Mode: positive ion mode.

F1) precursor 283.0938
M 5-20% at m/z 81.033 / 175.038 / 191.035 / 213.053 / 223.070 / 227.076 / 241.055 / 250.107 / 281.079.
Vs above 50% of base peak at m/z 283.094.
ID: The ion is C15H16NaO4+. This ion alone may not settle the call. RT 305 s.

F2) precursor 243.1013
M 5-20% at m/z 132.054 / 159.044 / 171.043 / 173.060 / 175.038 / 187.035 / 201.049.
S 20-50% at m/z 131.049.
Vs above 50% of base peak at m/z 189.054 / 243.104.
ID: Losses from the precursor: C5H8 to 175.038. Formula candidates: C15H15O3+, score 0.88. If C15H15O3+: fragments: 189.054 C11H9O3+, 175.038 C10H7O3+, 173.060 C11H9O2+, 171.043 C11H7O2+, 159.044 C10H7O2+, 131.049 C9H7O+. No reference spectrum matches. RT 307 s.

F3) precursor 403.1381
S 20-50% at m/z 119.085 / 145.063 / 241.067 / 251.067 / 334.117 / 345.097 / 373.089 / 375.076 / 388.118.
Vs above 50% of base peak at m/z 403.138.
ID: Ion formula probably C21H23O8+. RT 308 s.

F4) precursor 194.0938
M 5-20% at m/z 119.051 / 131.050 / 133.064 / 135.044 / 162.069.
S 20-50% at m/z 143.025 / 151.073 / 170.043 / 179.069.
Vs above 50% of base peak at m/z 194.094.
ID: Formula: undetermined. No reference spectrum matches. RT 309 s.

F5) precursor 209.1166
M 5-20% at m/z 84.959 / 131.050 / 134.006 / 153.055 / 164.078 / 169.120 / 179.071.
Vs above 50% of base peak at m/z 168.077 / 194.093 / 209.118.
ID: The ion is C12H17O3+. A better scan would help confirm this. RT 310 s.
Candidates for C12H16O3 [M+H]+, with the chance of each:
Elemicin, C=CCc1cc(OC)c(OC)c(OC)c1, p=0.30
Isoelemicin, CC=Cc1cc(OC)c(OC)c(OC)c1, p=0.12
alpha-Asarone, CC=Cc1cc(OC)c(OC)cc1OC, p=0.10
gamma-Asarone, C=CCc1cc(OC)c(OC)cc1OC, p=0.09
2-Allyl-5-ethoxy-4-methoxyphenol, C=CCc1cc(OC)c(OCC)cc1O, p=0.03
none of these, p=0.36
Peak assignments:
m/z 168.077 C9H12O3+•
m/z 194.093 C11H14O3+•
m/z 209.118 C12H17O3+ precursor

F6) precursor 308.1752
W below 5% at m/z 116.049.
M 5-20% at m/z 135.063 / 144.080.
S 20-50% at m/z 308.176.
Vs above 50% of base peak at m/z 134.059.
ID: [M+H]+ of C19H21N3O, probably Evodiamide, CNc1ccccc1C(=O)N(C)CCc1c[nH]c2ccccc12. RT 311 s.
Candidates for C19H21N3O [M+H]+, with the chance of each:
Evodiamide, CNc1ccccc1C(=O)N(C)CCc1c[nH]c2ccccc12, p=0.74
none of these, p=0.26
Peak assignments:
m/z 116.049 C8H6N+ from *c1c[nH]c2ccccc12
m/z 134.059 C8H8NO+ from *C(=O)c1ccccc1NC
m/z 144.080 C10H10N+ from *CCc1c[nH]c2ccccc12
m/z 308.176 C19H22N3O+ precursor

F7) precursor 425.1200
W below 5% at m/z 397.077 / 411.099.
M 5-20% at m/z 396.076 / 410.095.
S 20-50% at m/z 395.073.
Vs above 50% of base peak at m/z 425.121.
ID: [M+Na]+ of C21H22O8, probably Nobiletin, COc1ccc(-c2cc(=O)c3c(OC)c(OC)c(OC)c(OC)c3o2)cc1OC. Likely class: Flavonoids. RT 311 s.
Candidates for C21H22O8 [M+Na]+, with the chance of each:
Nobiletin, COc1ccc(-c2cc(=O)c3c(OC)c(OC)c(OC)c(OC)c3o2)cc1OC, p=0.72
none of these, p=0.28
Peak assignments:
m/z 395.073 C19H16NaO8+ (loss of C2H6)
m/z 410.095 C20H19NaO8+•
m/z 425.121 C21H22NaO8+ precursor

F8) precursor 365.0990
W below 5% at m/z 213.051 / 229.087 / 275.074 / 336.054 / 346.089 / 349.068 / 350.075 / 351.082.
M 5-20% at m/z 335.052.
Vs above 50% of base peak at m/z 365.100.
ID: [M+Na]+ of C19H18O6; a weak lead is 6-Demethoxytangeretin, COc1ccc(-c2cc(=O)c3c(OC)cc(OC)c(OC)c3o2)cc1 or something close to it. Likely class: Flavonoids. RT 318 s.
Candidates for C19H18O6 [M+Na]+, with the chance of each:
Scutellarein tetramethyl ether, COc1ccc(-c2cc(=O)c3c(OC)c(OC)c(OC)cc3o2)cc1, p=0.30
6-Demethoxytangeretin, COc1ccc(-c2cc(=O)c3c(OC)cc(OC)c(OC)c3o2)cc1, p=0.07
none of these, p=0.63
Peak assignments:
m/z 213.051 C11H10NaO3+
m/z 335.052 C17H12NaO6+ (loss of C2H6)
m/z 349.068 C18H14NaO6+ (loss of CH4)
m/z 350.075 C18H15NaO6+•
m/z 351.082 C18H16NaO6+ (loss of CH2)
m/z 365.100 C19H18NaO6+ precursor

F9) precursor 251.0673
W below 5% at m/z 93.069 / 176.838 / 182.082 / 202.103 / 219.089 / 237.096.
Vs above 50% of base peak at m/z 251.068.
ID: Ion formula probably C14H12NaO3+. Possibly formed in the source. RT 319 s.

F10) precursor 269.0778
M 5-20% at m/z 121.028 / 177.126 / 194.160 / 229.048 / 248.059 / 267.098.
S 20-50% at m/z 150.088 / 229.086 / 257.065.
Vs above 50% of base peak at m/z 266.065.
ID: Ion formula probably C14H14NaO4+. A better scan would help confirm this. Much of the strong signal is not assigned to this ion. RT 325 s.

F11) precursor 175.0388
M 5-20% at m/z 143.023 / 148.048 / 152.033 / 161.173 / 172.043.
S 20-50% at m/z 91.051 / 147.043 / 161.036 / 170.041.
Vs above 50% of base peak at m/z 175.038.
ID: Ion formula probably C10H7O3+. RT 327 s.

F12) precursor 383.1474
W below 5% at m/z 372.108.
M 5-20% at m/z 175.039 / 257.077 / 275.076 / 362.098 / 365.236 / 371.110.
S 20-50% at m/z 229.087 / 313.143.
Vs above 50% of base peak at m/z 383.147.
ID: Ion formula probably C20H24NaO6+. A better scan would help confirm this. RT 331 s.

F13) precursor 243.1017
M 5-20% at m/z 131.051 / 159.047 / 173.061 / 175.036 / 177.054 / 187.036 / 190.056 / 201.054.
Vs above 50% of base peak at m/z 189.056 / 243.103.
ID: Losses from the precursor: C3H6 to 201.054. Formula: undetermined. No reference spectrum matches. RT 331 s.

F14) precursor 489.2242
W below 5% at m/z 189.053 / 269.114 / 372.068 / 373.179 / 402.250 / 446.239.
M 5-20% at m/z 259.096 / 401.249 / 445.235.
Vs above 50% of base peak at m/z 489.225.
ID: Ion C28H34NaO6+, likely [M+Na]+ of C28H34O6; structure open. A better scan would help confirm this. RT 335 s.
Peak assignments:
m/z 259.096 C15H15O4+
m/z 269.114 C15H18NaO3+
m/z 373.179 C25H25O3+
m/z 445.235 C27H34NaO4+ (loss of CO2)
m/z 489.225 C28H34NaO6+ precursor

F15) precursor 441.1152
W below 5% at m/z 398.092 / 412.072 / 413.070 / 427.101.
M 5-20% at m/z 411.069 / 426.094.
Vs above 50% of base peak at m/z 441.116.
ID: Ion formula probably C21H22NaO9+. A better scan would help confirm this. RT 337 s.

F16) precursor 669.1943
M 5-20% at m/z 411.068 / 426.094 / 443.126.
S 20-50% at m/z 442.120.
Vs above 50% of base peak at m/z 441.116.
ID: Ion formula probably C34H33N6O5S2+. A better scan would help confirm this. RT 338 s.

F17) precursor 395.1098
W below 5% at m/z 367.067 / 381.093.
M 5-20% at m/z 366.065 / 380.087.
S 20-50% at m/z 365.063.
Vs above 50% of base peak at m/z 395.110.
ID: Likely Tangeritin, COc1ccc(-c2cc(=O)c3c(OC)c(OC)c(OC)c(OC)c3o2)cc1 or a close isomer (C20H20O7, [M+Na]+). Likely class: Flavonoids. RT 338 s.
Candidates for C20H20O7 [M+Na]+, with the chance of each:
Tangeritin, COc1ccc(-c2cc(=O)c3c(OC)c(OC)c(OC)c(OC)c3o2)cc1, p=0.40
5,6,7,8-tetramethoxy-2-(2-methoxyphenyl)chromen-4-one, COc1ccccc1-c1cc(=O)c2c(OC)c(OC)c(OC)c(OC)c2o1, p=0.05
Sinensetin, COc1ccc(-c2cc(=O)c3c(OC)c(OC)c(OC)cc3o2)cc1OC, p=0.04
none of these, p=0.51
Peak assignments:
m/z 365.063 C18H14NaO7+ (loss of C2H6)
m/z 395.110 C20H20NaO7+ precursor

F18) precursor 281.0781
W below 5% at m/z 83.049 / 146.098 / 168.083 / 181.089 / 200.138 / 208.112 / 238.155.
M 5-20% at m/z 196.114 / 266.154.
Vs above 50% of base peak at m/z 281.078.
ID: Ion formula probably C15H14NaO4+. A better scan would help confirm this. RT 342 s.

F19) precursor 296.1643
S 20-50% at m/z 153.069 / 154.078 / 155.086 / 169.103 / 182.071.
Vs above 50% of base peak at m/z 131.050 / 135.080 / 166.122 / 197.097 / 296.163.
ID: Ion C19H22NO2+, likely [M+H]+ of C19H21NO2; structure open. RT 342 s.

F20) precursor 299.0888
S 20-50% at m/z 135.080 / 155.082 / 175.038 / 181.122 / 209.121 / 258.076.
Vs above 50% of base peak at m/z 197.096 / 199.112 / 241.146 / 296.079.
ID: Ion formula probably C15H16NaO5+. RT 343 s.

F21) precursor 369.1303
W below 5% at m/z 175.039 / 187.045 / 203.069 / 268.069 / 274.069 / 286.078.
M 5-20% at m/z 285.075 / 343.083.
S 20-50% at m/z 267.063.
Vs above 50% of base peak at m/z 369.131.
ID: [M+Na]+ of C19H22O6; a weak lead is CC(C)CC(=O)OC1c2c(ccc3ccc(=O)oc23)OC(C)(C)C1O or something close to it. Likely class: Coumarins and derivatives. RT 346 s.
Candidates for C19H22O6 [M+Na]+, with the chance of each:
CCC(C)C(=O)OC1c2c(ccc3ccc(=O)oc23)OC(C)(C)C1O, p=0.08
CC(C)CC(=O)OC1c2c(ccc3ccc(=O)oc23)OC(C)(C)C1O, p=0.04
CCC(C)C(=O)OC1C(O)c2c(ccc3ccc(=O)oc23)OC1(C)C, p=0.04
none of these, p=0.84
Peak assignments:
m/z 175.039 C10H7O3+
m/z 203.069 C12H11O3+
m/z 285.075 C16H13O5+ (loss of C3H9NaO)
m/z 369.131 C19H22NaO6+ precursor

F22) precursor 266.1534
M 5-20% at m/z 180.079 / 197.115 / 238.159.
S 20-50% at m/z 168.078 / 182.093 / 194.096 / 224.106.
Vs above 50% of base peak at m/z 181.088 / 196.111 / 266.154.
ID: Ion C18H20NO+, likely [M+H]+ of C18H19NO; structure open. A better scan would help confirm this. RT 346 s.
Peak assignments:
m/z 181.088 C13H11N+•
m/z 194.096 C14H12N+ (loss of C4H8O)
m/z 196.111 C14H14N+ (loss of C4H6O)
m/z 224.106 C15H14NO+ (loss of C3H6)
m/z 238.159 C17H20N+ (loss of CO)
m/z 266.154 C18H20NO+ precursor

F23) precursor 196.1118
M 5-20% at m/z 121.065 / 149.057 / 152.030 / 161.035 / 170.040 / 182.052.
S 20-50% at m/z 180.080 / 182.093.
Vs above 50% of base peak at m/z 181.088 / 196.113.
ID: Formula candidates: C14H14N+, score 0.82. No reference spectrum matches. RT 347 s.

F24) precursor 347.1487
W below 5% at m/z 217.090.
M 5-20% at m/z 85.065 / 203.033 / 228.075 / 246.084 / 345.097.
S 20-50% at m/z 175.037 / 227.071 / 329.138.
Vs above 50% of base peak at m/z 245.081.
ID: Ion formula probably C19H23O6+. This ion alone may not settle the call. RT 353 s.
Peak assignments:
m/z 85.065 C5H9O+
m/z 203.033 C11H7O4+
m/z 245.081 C14H13O4+
m/z 329.138 C19H21O5+ (loss of H2O)

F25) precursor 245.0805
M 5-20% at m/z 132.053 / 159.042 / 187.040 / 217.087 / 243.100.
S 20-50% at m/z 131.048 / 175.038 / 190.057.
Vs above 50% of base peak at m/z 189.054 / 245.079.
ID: The ion is C14H13O4+. A better scan would help confirm this. RT 353 s.
Peak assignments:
m/z 159.042 C10H7O2+ (loss of C4H6O2)
m/z 175.038 C10H7O3+ (loss of C4H6O)
m/z 189.054 C11H9O3+ (loss of C3H4O)
m/z 245.079 C14H13O4+ precursor

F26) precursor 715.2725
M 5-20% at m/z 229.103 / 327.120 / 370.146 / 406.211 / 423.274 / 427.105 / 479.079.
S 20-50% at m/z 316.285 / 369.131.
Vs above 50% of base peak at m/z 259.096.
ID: Ion formula probably C38H44NaO12+. A better scan would help confirm this. RT 354 s.
Candidates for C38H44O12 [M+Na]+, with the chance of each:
Torreyanic acid, CCCCCC1OC2C3=C(C(=O)C4(CC=C(C)C(=O)O)OC4C3=O)C1C1C(CCCCC)OC=C3C(=O)C4OC4(CC=C(C)C(=O)O)C(=O)C321, p=0.24
CCCCCC1OC2C3=C(C(=O)C4(CC=C(C)C(=O)O)OC4C3=O)C1C13C(=O)C4(CC=C(C)C(=O)O)OC4C(=O)C1=COC(CCCCC)C23, p=0.03
CCCCCC1OC2C3=C(C(=O)C4(CC=C(C)C(=O)O)OC4C3=O)C1C1C(CCCCC)OC=C3C(=O)C4(CC=C(C)C(=O)O)OC4C(=O)C321, p=0.03
none of these, p=0.70
Peak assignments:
m/z 229.103 C9H18NaO5+
m/z 259.096 C15H15O4+

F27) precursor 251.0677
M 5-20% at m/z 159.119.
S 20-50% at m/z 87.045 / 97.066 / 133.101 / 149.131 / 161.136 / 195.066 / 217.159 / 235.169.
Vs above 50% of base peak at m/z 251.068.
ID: Formula: undetermined. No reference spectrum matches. RT 355 s.

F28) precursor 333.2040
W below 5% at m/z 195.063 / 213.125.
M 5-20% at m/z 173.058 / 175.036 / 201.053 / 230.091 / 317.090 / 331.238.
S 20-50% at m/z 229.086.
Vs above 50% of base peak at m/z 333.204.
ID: Ion formula probably C18H30NaO4+. A better scan would help confirm this. RT 355 s.

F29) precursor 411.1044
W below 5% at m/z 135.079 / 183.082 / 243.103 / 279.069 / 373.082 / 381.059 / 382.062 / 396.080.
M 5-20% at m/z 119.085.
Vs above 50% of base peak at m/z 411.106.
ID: Ion formula probably C20H20NaO8+. A better scan would help confirm this. RT 359 s.
Peak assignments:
m/z 119.085 C9H11+
m/z 396.080 C19H17NaO8+•
m/z 411.106 C20H20NaO8+ precursor

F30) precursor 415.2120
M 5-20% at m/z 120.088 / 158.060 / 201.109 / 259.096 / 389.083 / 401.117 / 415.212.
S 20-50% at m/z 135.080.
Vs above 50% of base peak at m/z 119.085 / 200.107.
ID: [M+H]+ of C24H30O6; a weak lead is Dimethyldibenzylidene sorbitol, Cc1ccc(C2OC3COC(c4ccc(C)c(C)c4)OC3C(C(O)CO)O2)cc1C or something close to it. RT 365 s.
Candidates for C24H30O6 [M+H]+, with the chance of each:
Dimethyldibenzylidene sorbitol, Cc1ccc(C2OC3COC(c4ccc(C)c(C)c4)OC3C(C(O)CO)O2)cc1C, p=0.13
CCc1ccc(C2OC3COC(c4ccc(CC)cc4)OC3C(C(O)CO)O2)cc1, p=0.03
Cc1ccc(C2OCC(C(O)C(O)C3COC(c4ccc(C)c(C)c4)O3)O2)cc1C, p=0.03
none of these, p=0.81
Peak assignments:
m/z 119.085 C9H11+
m/z 135.080 C9H11O+
m/z 259.096 C15H15O4+
m/z 415.212 C24H31O6+ precursor

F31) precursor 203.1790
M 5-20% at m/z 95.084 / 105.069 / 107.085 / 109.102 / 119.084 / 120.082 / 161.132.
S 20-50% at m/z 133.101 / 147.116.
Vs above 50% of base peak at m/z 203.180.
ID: Losses from the precursor: C3H6 to 161.132, C4H8 to 147.116. Fragments with one fitting formula: 161.132 C12H17+, 147.116 C11H15+, 133.101 C10H13+, 107.085 C8H11+, 105.069 C8H9+, 95.084 C7H11+. Formula: undetermined. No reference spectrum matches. RT 365 s.

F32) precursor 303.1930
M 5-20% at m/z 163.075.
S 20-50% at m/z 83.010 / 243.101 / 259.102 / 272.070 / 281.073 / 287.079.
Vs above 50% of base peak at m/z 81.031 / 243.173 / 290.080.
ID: Formula: undetermined. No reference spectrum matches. RT 366 s.

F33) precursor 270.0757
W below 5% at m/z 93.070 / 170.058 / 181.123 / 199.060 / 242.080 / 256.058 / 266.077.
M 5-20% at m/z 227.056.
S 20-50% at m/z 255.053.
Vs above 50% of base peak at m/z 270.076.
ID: Ion formula probably C15H12NO4+. A better scan would help confirm this. RT 367 s.
Peak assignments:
m/z 242.080 C14H12NO3+ (loss of CO)
m/z 255.053 C14H9NO4+•
m/z 270.076 C15H12NO4+ precursor

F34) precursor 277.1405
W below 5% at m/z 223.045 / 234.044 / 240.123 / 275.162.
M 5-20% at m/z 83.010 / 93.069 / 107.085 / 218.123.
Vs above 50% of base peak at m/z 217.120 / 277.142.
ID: Ion formula probably C14H22NaO4+. A better scan would help confirm this. RT 367 s.
Candidates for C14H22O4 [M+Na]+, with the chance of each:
CCC1(C)CC(OC(C)=O)C=C(C)C1C(=O)OC, p=0.04
[(2E,6E)-8-acetyloxy-3,7-dimethylocta-2,6-dienyl] acetate, CC(=O)OCC=C(C)CCC=C(C)COC(C)=O, p=0.03
CC(=O)OCC1C(C)C=CC(C)C1COC(C)=O, p=0.03
none of these, p=0.90
Peak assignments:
m/z 83.010 C2H4NaO2+
m/z 93.069 C7H9+
m/z 107.085 C8H11+
m/z 217.120 C12H18NaO2+ (loss of C2H4O2)
m/z 277.142 C14H22NaO4+ precursor

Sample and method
Organism or sample type: Citrus sinensis
MS platform: maXis 4G
Preparation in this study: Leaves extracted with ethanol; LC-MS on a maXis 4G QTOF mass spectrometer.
Extract: ethanol
Method: maXis 4G LC-MS
Material: leaf
Study: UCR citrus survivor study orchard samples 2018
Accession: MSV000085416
